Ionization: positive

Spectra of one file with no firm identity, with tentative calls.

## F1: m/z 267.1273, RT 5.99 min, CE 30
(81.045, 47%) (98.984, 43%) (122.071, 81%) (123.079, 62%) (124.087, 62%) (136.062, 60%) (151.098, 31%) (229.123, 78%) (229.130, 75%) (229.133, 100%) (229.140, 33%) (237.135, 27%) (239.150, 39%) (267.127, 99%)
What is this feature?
Fragments with one fitting formula: 151.098 C7H11N4+, 124.087 C6H10N3+, 122.071 C6H8N3+, 81.045 C4H5N2+.

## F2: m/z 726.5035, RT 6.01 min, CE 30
(86.096, 13%)(C5H12N+) (95.085, 3%)(C7H11+) (146.982, 28%)(C2H5NaO4P+) (184.073, 11%) (229.130, 39%) (229.138, 17%) (521.456, 8%)(C33H61O4+) (543.438, 10%)(C33H60NaO4+ (C5H14NO4P lost)) (667.430, 5%)(C35H65NaO8P+ (C3H9N lost)) (726.503, 100%)(C38H74NNaO8P+ precursor)
Identity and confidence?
Likely the lipid PC 30:1 (C38H74NO8P, [M+Na]+). Confidence 0.89.

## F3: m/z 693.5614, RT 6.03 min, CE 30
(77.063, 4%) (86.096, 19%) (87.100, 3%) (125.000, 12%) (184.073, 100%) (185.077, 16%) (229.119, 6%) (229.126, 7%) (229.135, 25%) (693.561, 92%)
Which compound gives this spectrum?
[M+H]+ of PC O-30:0, C38H78NO7P. What was isolated is the M+1 isotope of that ion. Confidence 0.91.

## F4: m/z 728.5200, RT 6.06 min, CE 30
(80.948, 5%) (86.096, 11%)(C5H12N+) (125.000, 5%) (146.982, 22%)(C2H5NaO4P+) (184.073, 46%) (229.120, 6%) (229.123, 9%) (229.126, 13%) (229.130, 14%) (229.134, 14%) (229.137, 8%) (523.471, 8%)(C33H63O4+) (545.453, 8%)(C33H62NaO4+ (C5H14NO4P lost)) (728.519, 100%)(C38H76NNaO8P+ precursor)
What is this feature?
Tentative composition C38H76NNaO8P+. Confidence 0.87.

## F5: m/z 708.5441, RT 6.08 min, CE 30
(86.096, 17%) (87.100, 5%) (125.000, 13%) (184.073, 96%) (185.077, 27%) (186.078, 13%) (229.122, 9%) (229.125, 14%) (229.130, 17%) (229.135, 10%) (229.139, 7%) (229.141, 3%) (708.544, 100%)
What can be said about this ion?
Likely the lipid PC 30:0 (C38H76NO8P, [M+H]+). What was isolated is the M+2 isotope of that ion. Confidence 0.88.

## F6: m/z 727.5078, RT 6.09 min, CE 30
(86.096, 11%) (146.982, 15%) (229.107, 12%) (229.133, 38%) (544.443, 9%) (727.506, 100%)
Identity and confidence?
Likely the lipid PC 30:1 (C38H74NO8P, [M+Na]+). What was isolated is the M+1 isotope of that ion. Confidence 0.86.

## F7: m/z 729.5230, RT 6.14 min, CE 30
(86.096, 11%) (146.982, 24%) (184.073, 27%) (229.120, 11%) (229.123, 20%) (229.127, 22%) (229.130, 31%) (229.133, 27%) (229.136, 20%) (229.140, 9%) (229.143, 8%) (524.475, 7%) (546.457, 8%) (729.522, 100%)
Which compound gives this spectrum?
Likely the lipid PC 30:0 (C38H76NO8P, [M+Na]+). What was isolated is the M+1 isotope of that ion. Confidence 0.74.

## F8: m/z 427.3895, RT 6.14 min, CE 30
(57.070, 7%)(C4H9+) (71.086, 6%)(C5H11+) (229.130, 54%) (324.326, 100%)(C21H42NO+ (C4H9NO2 lost)) (427.389, 26%)(C25H51N2O3+ precursor)
Identity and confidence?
C25H51N2O3+; most likely C25H50N2O3 as [M+H]+. No structure assigned. Confidence 0.74.
Structure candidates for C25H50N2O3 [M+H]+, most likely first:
41% carboxymethyl-dimethyl-[3-(octadecanoylamino)propyl]azanium, CCCCCCCCCCCCCCCCCC(=O)NCCC[N+](C)(C)CC(=O)[O-]
8% CC(C)CCCCCCCCCCCCCCC(=O)NCCC[N+](C)(C)CC(=O)[O-]
51% other

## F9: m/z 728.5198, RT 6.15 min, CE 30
(86.096, 12%)(C5H12N+) (125.000, 5%) (146.982, 25%)(C2H5NaO4P+) (184.073, 42%) (229.119, 6%) (229.123, 9%) (229.125, 10%) (229.130, 18%) (229.133, 14%) (229.135, 13%) (229.139, 7%) (523.472, 9%)(C33H63O4+) (545.453, 9%)(C33H62NaO4+ (C5H14NO4P lost)) (728.519, 100%)(C38H76NNaO8P+ precursor)
What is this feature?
Tentative composition C38H76NNaO8P+. Likely class: Glycerophospholipids. Confidence 0.87.

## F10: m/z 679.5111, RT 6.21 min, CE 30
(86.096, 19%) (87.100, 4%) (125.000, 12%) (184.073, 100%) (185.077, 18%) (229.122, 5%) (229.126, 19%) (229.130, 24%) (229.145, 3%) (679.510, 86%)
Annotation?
Likely the lipid PC 28:0 (C36H72NO8P, [M+H]+). What was isolated is the M+1 isotope of that ion. Confidence 0.82.

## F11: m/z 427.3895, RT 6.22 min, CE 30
(57.070, 5%)(C4H9+) (71.086, 4%) (229.125, 24%) (229.130, 35%) (229.141, 7%) (324.326, 100%)(C21H42NO+ (C4H9NO2 lost)) (427.389, 23%)(C25H51N2O3+ precursor)
What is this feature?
C25H51N2O3+; most likely C25H50N2O3 as [M+H]+. No structure assigned. Likely class: Carboxylic acids and derivatives. Confidence 0.80.
Structure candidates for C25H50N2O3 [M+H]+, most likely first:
53% carboxymethyl-dimethyl-[3-(octadecanoylamino)propyl]azanium, CCCCCCCCCCCCCCCCCC(=O)NCCC[N+](C)(C)CC(=O)[O-]
3% CC(C)CCCCCCCCCCCCCCC(=O)NCCC[N+](C)(C)CC(=O)[O-]
44% other

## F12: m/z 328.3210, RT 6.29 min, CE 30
(57.070, 8%)(C4H9+) (76.039, 10%)(C2H6NO2+) (229.135, 10%) (282.315, 8%)(C19H40N+ (CH2O2 lost)) (328.321, 100%)(C20H42NO2+ precursor)
Best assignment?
C20H42NO2+; most likely C20H41NO2 as [M+H]+. No structure assigned. Likely class: Carboxylic acids and derivatives. Confidence 0.99.
Structure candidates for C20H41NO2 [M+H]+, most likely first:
13% 2-(octadecylamino)acetic acid, CCCCCCCCCCCCCCCCCCNCC(=O)O
87% other

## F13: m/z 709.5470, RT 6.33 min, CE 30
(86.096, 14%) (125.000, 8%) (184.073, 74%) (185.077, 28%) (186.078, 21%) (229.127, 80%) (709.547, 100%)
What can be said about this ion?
Tentative composition C37H78N2O8P+. Another ion of the same compound would help confirm this.

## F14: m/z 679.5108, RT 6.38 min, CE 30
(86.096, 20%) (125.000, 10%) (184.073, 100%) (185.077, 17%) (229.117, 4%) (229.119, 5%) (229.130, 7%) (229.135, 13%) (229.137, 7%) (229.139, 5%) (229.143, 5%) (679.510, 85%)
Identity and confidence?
Likely the lipid PC 28:0 (C36H72NO8P, [M+H]+). What was isolated is the M+1 isotope of that ion. Confidence 0.90.

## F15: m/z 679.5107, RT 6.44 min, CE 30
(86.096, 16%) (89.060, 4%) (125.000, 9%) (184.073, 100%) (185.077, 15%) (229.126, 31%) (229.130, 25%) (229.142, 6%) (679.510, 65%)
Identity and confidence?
Likely the lipid PC 28:0 (C36H72NO8P, [M+H]+). What was isolated is the M+1 isotope of that ion. Confidence 0.88.

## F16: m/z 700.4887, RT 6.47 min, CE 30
(86.096, 11%)(C5H12N+) (89.005, 8%) (89.060, 19%) (105.070, 8%)(C8H9+) (133.086, 10%) (143.016, 14%) (146.982, 25%)(C2H5NaO4P+) (229.131, 29%) (495.439, 10%) (517.423, 7%)(C31H58NaO4+ (C5H14NO4P lost)) (683.401, 8%) (683.529, 8%) (683.601, 41%) (700.488, 100%)(C36H72NNaO8P+ precursor)
Which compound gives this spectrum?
Composition C36H72NNaO8P+; not identified further. Likely class: Glycerophospholipids. Another ion of the same compound would help confirm this. Confidence 0.98.

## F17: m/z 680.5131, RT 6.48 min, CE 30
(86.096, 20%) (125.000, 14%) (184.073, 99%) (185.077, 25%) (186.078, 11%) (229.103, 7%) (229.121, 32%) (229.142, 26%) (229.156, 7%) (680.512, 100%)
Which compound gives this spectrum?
[M+H]+ of PC 28:0, C36H72NO8P. What was isolated is the M+2 isotope of that ion. Confidence 0.91.

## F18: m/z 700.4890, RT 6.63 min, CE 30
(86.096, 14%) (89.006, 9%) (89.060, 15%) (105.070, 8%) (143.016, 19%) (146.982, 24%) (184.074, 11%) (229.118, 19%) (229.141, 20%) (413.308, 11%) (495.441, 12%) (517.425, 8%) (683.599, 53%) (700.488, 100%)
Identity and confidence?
Fragments with one fitting formula: 105.070 C8H9+, 89.060 C4H9O2+, 86.096 C5H12N+. Commonly read as 89.060 (polyethylene glycol unit), though other structures fit.

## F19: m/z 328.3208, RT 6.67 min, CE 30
(57.070, 9%)(C4H9+) (76.039, 9%)(C2H6NO2+) (229.133, 13%) (282.315, 10%)(C19H40N+ (CH2O2 lost)) (328.321, 100%)(C20H42NO2+ precursor)
Annotation?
C20H42NO2+; most likely C20H41NO2 as [M+H]+. No structure assigned. Likely class: Carboxylic acids and derivatives. Confidence 0.99.
Structure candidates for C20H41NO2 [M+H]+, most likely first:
13% 2-(octadecylamino)acetic acid, CCCCCCCCCCCCCCCCCCNCC(=O)O
87% other

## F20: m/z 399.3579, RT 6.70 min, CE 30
(57.070, 8%)(C4H9+) (71.086, 5%)(C5H11+) (199.073, 3%) (229.118, 3%) (229.134, 24%) (296.295, 100%)(C19H38NO+ (C4H9NO2 lost)) (299.162, 5%) (399.358, 24%)(C23H47N2O3+ precursor)
Identity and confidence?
[M+H]+ of C23H46N2O3; probably pendecamaine, CCCCCCCCCCCCCCCC(=O)NCCC[N+](C)(C)CC(=O)[O-] or a near isomer. Likely class: Carboxylic acids and derivatives. Confidence 0.76.
Structure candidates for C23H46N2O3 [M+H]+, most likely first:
76% pendecamaine, CCCCCCCCCCCCCCCC(=O)NCCC[N+](C)(C)CC(=O)[O-]
24% other

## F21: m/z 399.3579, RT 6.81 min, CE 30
(57.070, 10%)(C4H9+) (71.086, 4%) (199.073, 5%) (229.119, 7%) (229.124, 24%) (229.127, 10%) (229.130, 31%) (229.134, 31%) (229.140, 9%) (296.295, 100%)(C19H38NO+ (C4H9NO2 lost)) (299.162, 8%) (399.358, 21%)(C23H47N2O3+ precursor)
Annotation?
[M+H]+ of C23H46N2O3; probably pendecamaine, CCCCCCCCCCCCCCCC(=O)NCCC[N+](C)(C)CC(=O)[O-] or a near isomer. Likely class: Carboxylic acids and derivatives. Confidence 0.75.
Structure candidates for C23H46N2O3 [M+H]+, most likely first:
75% pendecamaine, CCCCCCCCCCCCCCCC(=O)NCCC[N+](C)(C)CC(=O)[O-]
25% other

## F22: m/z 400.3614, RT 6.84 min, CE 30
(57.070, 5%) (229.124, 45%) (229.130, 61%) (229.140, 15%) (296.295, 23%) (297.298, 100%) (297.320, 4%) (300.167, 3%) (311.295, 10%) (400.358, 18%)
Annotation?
Composition C23H47N2O3+; not identified further. What was isolated is the M+1 isotope of that ion.

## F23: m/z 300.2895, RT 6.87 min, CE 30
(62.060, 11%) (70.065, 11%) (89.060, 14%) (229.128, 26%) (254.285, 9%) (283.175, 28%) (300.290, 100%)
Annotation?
Tentative composition C18H38NO2+.

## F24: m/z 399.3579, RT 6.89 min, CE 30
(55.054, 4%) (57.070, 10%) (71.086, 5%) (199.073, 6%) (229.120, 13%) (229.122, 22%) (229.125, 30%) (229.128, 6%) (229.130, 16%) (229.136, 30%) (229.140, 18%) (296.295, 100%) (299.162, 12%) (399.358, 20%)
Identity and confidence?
[M+H]+ of C23H46N2O3; probably pendecamaine, CCCCCCCCCCCCCCCC(=O)NCCC[N+](C)(C)CC(=O)[O-] or a near isomer.

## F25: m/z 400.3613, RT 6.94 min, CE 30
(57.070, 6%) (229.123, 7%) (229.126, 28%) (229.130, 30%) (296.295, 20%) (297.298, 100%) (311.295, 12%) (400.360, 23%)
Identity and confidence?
Composition C23H47N2O3+; not identified further. What was isolated is the M+1 isotope of that ion.

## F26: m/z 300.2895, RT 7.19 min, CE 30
(71.085, 7%)(C5H11+) (89.060, 14%) (229.136, 8%) (254.284, 9%)(C17H36N+ (CH2O2 lost)) (283.175, 18%) (300.290, 100%)(C18H38NO2+ precursor)
Annotation?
C18H38NO2+; most likely C18H37NO2 as [M+H]+. No structure assigned. Confidence 0.74.
Structure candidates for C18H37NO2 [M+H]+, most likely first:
26% 2-(heptylamino)undecanoic acid, CCCCCCCCCC(NCCCCCCC)C(=O)O
4% 2-(12-methyltridecylamino)butanoic acid, CCC(NCCCCCCCCCCCC(C)C)C(=O)O
70% other

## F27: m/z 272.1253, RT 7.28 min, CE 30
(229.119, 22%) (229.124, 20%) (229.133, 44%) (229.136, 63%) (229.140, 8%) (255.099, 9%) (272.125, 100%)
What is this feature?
Precursor loses NH3 to 255.099.

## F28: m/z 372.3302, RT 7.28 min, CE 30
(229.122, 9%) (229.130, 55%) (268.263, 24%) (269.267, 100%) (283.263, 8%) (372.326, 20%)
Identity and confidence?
Composition C21H43N2O3+; not identified further. What was isolated is the M+1 isotope of that ion.

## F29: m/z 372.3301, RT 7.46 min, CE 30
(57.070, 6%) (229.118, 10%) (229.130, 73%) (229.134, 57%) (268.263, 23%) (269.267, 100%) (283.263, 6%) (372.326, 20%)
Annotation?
Composition C21H43N2O3+; not identified further. What was isolated is the M+1 isotope of that ion.
